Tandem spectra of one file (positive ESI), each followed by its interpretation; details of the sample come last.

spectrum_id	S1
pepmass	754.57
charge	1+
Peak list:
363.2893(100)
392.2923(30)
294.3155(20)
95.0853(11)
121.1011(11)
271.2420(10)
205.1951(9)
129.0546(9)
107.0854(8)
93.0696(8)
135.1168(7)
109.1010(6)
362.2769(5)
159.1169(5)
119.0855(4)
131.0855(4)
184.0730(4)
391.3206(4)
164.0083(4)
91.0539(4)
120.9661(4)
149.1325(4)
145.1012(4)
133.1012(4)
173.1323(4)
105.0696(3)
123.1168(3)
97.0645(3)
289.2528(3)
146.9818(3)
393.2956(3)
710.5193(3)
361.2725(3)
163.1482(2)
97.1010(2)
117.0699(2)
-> Fragments with one fitting formula: 135.1168 C10H15+, 121.1011 C9H13+, 109.1010 C8H13+, 107.0854 C8H11+, 95.0853 C7H11+, 93.0696 C7H9+. Retention time: 60.8 min.

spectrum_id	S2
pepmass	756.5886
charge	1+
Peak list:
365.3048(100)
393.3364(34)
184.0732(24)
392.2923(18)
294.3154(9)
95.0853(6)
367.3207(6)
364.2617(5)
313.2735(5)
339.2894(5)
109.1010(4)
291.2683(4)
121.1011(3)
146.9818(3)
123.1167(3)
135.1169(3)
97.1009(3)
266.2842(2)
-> Fragments with one fitting formula: 95.0853 C7H11+. Retention time: 61.5 min.

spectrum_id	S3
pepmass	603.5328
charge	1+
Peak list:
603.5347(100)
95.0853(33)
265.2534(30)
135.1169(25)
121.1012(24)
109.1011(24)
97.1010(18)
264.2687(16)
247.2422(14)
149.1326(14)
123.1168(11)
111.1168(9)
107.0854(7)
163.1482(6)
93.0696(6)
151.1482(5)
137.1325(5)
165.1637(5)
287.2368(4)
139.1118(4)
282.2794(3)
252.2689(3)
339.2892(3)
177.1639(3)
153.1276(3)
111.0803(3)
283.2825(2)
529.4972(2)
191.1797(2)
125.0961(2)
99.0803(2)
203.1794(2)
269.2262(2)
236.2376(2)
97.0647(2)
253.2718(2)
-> Fragments with one fitting formula: 165.1637 C12H21+, 163.1482 C12H19+, 153.1276 C10H17O+, 151.1482 C11H19+, 149.1326 C11H17+, 139.1118 C9H15O+, 137.1325 C10H17+, 135.1169 C10H15+, 125.0961 C8H13O+, 123.1168 C9H15+, 121.1012 C9H13+, 111.1168 C8H15+, 109.1011 C8H13+, 107.0854 C8H11+, 97.1010 C7H13+, 95.0853 C7H11+, 93.0696 C7H9+. Retention time: 61.5 min.

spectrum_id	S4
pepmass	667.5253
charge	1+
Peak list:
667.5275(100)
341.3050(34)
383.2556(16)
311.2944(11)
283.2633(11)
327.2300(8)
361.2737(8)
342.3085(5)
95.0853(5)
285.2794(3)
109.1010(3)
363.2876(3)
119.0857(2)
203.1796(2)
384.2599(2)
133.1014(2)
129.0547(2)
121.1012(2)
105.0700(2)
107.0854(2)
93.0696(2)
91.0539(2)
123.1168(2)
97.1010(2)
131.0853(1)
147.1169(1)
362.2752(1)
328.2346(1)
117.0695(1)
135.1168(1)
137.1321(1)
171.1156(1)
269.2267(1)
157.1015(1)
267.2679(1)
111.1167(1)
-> Fragments with one fitting formula: 133.1014 C10H13+, 129.0547 C6H9O3+, 121.1012 C9H13+, 119.0857 C9H11+, 109.1010 C8H13+, 105.0700 C8H9+, 95.0853 C7H11+. Retention time: 61.6 min.

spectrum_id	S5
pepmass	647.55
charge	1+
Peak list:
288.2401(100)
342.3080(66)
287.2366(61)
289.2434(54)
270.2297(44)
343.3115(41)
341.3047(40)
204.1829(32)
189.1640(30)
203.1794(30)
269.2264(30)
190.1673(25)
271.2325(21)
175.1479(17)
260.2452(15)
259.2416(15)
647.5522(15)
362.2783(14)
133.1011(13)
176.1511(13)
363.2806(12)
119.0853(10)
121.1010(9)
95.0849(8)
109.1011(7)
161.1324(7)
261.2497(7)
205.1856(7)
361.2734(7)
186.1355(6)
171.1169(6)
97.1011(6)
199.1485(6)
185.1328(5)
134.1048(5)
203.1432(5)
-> Fragments with one fitting formula: 171.1169 C13H15+, 161.1324 C12H17+, 133.1011 C10H13+, 121.1010 C9H13+, 119.0853 C9H11+, 109.1011 C8H13+, 97.1011 C7H13+, 95.0849 C7H11+. Retention time: 61.7 min.

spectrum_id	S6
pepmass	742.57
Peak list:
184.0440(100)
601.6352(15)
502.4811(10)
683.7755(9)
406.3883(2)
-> Not annotated. Retention time: 62.6 min.

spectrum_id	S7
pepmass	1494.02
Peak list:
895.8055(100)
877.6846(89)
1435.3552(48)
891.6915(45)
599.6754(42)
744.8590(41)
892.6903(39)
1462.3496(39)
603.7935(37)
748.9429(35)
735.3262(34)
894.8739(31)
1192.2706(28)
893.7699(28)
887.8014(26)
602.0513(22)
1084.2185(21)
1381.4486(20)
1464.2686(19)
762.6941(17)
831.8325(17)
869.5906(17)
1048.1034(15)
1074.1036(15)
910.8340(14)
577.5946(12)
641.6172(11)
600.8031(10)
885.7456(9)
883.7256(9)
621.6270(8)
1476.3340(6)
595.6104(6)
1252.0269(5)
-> Best ion formula, uncertain: C83H148NO17P2+. What was isolated is the M+1 isotope of that ion. Retention time: 65.0 min.

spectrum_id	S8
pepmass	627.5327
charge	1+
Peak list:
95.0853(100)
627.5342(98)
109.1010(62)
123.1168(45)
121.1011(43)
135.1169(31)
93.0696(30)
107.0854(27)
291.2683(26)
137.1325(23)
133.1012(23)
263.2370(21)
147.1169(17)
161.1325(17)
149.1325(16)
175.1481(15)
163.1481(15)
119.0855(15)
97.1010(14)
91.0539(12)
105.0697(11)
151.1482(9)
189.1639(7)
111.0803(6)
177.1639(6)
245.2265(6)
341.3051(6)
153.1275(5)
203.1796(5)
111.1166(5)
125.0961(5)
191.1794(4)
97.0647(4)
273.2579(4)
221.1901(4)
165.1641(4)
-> Fragments with one fitting formula: 163.1481 C12H19+, 161.1325 C12H17+, 153.1275 C10H17O+, 151.1482 C11H19+, 149.1325 C11H17+, 147.1169 C11H15+, 137.1325 C10H17+, 135.1169 C10H15+, 133.1012 C10H13+, 123.1168 C9H15+, 121.1011 C9H13+, 119.0855 C9H11+, 109.1010 C8H13+, 107.0854 C8H11+, 105.0697 C8H9+, 97.1010 C7H13+, 95.0853 C7H11+, 93.0696 C7H9+, 91.0539 C7H7+. Retention time: 65.3 min.

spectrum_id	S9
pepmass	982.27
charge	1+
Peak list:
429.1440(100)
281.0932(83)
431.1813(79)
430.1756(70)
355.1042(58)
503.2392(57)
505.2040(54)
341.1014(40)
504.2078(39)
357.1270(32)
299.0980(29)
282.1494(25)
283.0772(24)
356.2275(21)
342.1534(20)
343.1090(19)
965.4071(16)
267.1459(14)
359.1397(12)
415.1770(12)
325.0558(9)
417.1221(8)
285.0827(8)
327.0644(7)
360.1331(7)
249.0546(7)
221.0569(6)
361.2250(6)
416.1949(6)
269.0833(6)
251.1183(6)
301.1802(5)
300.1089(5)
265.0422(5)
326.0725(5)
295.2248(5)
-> Reads as siloxane background ion. This scan alone may not settle the call. (p = 0.93). Retention time: 67.4 min.

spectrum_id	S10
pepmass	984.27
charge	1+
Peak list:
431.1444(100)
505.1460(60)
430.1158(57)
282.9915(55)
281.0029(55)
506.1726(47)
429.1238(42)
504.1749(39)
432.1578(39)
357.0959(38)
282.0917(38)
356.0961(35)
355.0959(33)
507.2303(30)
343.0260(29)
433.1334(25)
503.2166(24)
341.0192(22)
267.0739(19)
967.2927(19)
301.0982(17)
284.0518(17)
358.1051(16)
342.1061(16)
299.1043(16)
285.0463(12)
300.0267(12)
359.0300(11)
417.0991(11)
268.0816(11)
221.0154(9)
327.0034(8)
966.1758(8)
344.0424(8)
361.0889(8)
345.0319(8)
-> Reads as siloxane background ion. This scan alone may not settle the call. (p = 0.93). Retention time: 67.4 min.

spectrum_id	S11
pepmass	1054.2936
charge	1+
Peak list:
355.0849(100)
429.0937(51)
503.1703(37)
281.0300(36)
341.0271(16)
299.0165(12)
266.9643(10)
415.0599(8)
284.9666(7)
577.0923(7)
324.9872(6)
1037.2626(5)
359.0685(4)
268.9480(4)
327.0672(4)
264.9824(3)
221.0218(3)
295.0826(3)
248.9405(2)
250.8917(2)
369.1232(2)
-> Reads as siloxane background ion. This scan alone may not settle the call. (p = 0.93). Retention time: 68.1 min.

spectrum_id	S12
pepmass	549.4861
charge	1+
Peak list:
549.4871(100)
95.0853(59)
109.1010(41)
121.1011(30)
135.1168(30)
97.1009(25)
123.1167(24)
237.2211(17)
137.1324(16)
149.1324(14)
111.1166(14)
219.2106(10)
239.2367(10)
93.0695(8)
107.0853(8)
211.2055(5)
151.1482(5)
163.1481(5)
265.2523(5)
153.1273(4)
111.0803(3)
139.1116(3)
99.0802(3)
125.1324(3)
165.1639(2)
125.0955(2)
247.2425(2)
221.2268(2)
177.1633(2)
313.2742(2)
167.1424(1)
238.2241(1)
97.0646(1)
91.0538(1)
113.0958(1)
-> Fragments with one fitting formula: 163.1481 C12H19+, 151.1482 C11H19+, 149.1324 C11H17+, 137.1324 C10H17+, 135.1168 C10H15+, 123.1167 C9H15+, 121.1011 C9H13+, 111.1166 C8H15+, 109.1010 C8H13+, 107.0853 C8H11+, 97.1009 C7H13+, 95.0853 C7H11+, 93.0695 C7H9+. Retention time: 69.6 min.

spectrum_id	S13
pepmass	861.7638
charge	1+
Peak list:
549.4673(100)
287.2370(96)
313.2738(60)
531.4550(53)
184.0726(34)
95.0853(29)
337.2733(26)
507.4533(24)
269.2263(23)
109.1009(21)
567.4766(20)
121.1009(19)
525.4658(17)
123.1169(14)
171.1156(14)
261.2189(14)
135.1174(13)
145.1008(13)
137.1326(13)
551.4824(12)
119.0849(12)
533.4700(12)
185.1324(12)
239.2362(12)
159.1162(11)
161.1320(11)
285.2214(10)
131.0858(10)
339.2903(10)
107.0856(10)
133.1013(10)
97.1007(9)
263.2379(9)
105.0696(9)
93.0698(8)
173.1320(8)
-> Fragments with one fitting formula: 173.1320 C13H17+, 161.1320 C12H17+, 159.1162 C12H15+, 145.1008 C11H13+, 137.1326 C10H17+, 135.1174 C10H15+, 133.1013 C10H13+, 131.0858 C10H11+, 123.1169 C9H15+, 121.1009 C9H13+, 119.0849 C9H11+, 109.1009 C8H13+, 107.0856 C8H11+, 105.0696 C8H9+, 97.1007 C7H13+, 95.0853 C7H11+, 93.0698 C7H9+. Retention time: 69.8 min.

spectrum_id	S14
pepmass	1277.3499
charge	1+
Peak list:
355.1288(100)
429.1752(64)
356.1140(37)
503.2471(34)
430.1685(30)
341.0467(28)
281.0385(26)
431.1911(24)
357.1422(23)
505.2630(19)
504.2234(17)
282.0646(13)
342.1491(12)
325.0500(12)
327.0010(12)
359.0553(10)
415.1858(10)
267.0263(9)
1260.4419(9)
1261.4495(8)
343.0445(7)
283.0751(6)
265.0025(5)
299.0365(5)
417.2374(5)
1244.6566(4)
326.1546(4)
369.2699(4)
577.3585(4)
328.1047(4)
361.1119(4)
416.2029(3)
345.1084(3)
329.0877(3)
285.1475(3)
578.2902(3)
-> Reads as siloxane background ion. This scan alone may not settle the call. (p = 0.93). Retention time: 69.9 min.

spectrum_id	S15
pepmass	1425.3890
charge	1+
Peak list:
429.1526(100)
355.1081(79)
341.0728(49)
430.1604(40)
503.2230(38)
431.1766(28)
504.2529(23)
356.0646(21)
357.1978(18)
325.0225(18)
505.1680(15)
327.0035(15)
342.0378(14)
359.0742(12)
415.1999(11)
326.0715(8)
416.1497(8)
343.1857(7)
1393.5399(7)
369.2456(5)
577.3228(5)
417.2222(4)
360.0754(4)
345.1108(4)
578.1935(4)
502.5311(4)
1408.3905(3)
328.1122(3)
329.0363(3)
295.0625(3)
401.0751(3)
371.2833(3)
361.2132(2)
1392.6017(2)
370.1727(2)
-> Reads as siloxane background ion. This scan alone may not settle the call. (p = 0.93). Retention time: 70.8 min.

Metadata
Species: Papio anubis
Acquired on: LTQ Orbitrap Velos (Thermo Scientific)
Study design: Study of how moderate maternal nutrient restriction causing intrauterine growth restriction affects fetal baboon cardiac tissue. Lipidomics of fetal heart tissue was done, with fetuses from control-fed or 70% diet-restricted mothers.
Material: fetal cardiac tissue
Dataset: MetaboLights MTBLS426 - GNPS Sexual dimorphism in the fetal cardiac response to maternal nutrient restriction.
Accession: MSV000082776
